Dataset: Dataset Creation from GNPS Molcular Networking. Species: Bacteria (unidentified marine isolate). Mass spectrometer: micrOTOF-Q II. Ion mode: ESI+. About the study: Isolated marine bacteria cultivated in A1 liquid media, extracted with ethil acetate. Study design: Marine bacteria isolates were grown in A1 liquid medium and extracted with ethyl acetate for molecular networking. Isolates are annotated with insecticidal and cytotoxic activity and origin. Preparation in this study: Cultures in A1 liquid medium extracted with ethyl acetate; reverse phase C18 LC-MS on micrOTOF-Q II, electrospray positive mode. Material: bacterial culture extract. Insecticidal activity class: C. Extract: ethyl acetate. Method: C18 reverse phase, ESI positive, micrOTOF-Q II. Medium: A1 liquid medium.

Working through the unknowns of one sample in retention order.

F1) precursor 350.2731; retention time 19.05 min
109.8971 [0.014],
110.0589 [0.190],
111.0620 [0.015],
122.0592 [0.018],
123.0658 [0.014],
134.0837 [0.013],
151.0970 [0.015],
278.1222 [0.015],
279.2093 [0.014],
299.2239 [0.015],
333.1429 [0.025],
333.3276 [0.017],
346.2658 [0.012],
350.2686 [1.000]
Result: Ranked ion formulas (unconfirmed): C21H36NO3+, score 0.14. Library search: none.

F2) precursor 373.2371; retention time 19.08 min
91.0493 [0.112],
103.0524 [0.103] C8H7+,
105.0698 [0.288] C8H9+,
107.0859 [0.175] C8H11+,
119.0827 [0.137],
121.0652 [0.874] C8H9O+,
133.1021 [0.126] C10H13+,
147.0850 [0.121],
265.1586 [0.110],
267.1736 [1.000] C19H23O+,
295.2029 [0.474] C21H27O+,
305.1890 [0.109] C22H25O+,
323.2003 [0.301] C22H27O2+,
355.2177 [0.122]
Result: Ion C23H33O4+, likely [M+H]+ of C23H32O4; structure open. Confidence 0.84.
Ranked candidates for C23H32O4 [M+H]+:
- COC(=O)C(C)C1CCC2C3CCC4=CC(=O)C=CC4(C)C3CC(O)C12C (in silico) 0.19
- COC(=O)C1(C)C(C)CC2C3CCC4=CC(=O)C=CC4(C)C3C(O)CC21C 0.03
- not listed 0.78

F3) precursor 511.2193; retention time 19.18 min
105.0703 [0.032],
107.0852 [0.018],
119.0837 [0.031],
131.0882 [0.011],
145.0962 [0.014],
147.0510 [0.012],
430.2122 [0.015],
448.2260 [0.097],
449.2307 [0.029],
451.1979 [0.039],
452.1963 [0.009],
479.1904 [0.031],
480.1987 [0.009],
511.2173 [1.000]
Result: Mass differences fit CH4O to 479.1904, C2H4O2 to 451.1979. Formula: undetermined. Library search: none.

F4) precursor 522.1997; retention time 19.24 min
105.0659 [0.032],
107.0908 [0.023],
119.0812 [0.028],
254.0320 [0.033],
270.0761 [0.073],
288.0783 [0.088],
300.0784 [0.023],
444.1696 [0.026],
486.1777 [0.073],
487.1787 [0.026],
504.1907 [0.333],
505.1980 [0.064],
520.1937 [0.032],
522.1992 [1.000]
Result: Mass differences fit H2O to 504.1907, 2 H2O to 486.1777. Ranked ion formulas (unconfirmed): C24H33N3O8P+, score 0.33. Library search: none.

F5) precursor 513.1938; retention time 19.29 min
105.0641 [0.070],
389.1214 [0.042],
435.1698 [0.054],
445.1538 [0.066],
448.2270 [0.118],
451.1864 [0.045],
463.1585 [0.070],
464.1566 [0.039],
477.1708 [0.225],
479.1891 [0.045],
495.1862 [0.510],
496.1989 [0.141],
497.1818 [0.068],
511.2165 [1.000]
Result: Mass differences fit 2 H2O to 477.1708. By mass alone: 105.0641 C3H9N2O2+. Formula: undetermined. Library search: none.

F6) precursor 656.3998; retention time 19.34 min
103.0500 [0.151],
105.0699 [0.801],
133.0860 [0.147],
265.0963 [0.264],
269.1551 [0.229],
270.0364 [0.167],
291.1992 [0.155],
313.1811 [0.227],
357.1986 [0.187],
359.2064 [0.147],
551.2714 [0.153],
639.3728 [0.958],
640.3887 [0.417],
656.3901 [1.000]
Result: Mass differences fit NH3 to 639.3728. By mass alone: 105.0699 C8H9+. Formula: undetermined. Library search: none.

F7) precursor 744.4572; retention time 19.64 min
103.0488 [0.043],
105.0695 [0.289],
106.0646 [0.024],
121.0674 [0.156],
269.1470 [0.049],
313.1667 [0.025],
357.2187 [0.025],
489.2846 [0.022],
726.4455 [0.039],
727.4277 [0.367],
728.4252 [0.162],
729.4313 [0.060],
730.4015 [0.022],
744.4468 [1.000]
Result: Mass differences fit NH3 to 727.4277, H2O to 726.4455. Ranked ion formulas (unconfirmed): C45H60F2N3O4+, score 0.09. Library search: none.

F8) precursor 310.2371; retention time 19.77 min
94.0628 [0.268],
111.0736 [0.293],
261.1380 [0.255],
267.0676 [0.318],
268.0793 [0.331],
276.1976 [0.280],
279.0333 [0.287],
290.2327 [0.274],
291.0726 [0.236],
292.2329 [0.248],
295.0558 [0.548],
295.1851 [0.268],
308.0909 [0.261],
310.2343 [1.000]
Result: Best ion formula, uncertain: C16H33NNaO3+. Another ion of the same compound would help confirm this. Much of the strong signal is not assigned to this ion.
